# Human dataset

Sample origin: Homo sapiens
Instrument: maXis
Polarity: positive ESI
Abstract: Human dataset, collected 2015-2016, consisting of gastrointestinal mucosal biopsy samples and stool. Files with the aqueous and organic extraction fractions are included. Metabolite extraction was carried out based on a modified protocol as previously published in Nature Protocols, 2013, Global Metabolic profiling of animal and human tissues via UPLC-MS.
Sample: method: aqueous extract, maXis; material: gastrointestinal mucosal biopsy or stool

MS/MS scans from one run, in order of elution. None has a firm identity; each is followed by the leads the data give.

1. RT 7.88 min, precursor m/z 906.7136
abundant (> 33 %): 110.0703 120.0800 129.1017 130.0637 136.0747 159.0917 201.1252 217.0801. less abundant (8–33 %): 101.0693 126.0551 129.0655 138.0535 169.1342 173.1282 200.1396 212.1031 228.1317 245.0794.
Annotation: By mass alone: 169.1342 C9H17N2O+, 101.0693 C4H9N2O+.

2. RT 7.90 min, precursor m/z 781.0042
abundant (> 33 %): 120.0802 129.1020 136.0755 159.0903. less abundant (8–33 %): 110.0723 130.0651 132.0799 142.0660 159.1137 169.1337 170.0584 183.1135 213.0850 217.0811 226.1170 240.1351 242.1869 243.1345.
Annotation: By mass alone: 130.0651 C9H8N+, 120.0802 C8H10N+.

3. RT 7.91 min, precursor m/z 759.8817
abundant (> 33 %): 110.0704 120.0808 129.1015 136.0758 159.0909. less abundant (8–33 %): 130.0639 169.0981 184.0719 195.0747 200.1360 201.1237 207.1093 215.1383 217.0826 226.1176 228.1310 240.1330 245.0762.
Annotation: By mass alone: 120.0808 C8H10N+.
